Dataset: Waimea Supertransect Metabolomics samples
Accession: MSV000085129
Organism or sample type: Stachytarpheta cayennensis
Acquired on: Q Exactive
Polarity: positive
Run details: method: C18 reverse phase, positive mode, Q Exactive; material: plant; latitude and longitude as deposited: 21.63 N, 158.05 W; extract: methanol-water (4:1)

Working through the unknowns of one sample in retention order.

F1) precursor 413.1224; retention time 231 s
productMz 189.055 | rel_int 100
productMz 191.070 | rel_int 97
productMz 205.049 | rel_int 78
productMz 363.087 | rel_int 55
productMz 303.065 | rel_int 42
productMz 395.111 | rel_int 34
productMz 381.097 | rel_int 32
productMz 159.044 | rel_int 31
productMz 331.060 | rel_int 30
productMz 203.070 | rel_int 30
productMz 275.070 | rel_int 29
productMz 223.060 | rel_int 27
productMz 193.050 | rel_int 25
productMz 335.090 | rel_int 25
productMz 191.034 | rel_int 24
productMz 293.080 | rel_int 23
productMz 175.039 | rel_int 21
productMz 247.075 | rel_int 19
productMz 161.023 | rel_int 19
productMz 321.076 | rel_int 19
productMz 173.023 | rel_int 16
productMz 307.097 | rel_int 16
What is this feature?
Reads as calcium adduct ion (CaC15H30O8Cl+).

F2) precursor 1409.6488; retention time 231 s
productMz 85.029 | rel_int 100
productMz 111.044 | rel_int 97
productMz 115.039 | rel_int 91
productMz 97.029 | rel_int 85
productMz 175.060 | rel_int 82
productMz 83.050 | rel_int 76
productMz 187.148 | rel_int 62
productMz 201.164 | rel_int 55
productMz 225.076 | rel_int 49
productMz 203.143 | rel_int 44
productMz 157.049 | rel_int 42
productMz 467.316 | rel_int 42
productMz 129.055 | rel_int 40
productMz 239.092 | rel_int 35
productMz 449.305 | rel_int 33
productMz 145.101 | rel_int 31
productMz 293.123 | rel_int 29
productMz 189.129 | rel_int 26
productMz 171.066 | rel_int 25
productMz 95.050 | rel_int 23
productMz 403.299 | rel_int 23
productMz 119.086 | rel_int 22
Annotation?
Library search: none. Formula: undetermined. Low-mass fragments fit 171.066 C8H11O4+, 145.101 C11H13+, 129.055 C6H9O3+, 119.086 C9H11+, 115.039 C5H7O3+, 111.044 C6H7O2+, 97.029 C5H5O2+, 95.050 C6H7O+, 85.029 C4H5O2+, 83.050 C5H7O+.

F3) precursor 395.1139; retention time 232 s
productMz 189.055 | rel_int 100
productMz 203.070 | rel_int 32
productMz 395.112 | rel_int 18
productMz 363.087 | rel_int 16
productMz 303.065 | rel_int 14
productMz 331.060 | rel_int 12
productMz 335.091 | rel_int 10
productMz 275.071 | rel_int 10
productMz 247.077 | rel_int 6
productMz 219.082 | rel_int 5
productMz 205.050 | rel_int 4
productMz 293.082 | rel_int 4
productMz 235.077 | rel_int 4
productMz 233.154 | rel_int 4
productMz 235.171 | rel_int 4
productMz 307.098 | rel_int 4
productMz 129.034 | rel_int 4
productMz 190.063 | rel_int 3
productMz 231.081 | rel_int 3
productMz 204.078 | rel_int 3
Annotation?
Best ion formula, uncertain: C22H19O7+. This ion alone may not settle the call.
Assigned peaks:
189.055 C11H9O3+
203.070 C12H11O3+
205.050 C11H9O4+
219.082 C16H11O+
235.077 C16H11O2+
247.077 C17H11O2+
275.071 C18H11O3+
293.082 C18H13O4+
303.065 C19H11O4+ loss of C3H8O3
363.087 C21H15O6+ loss of CH4O
395.112 precursor
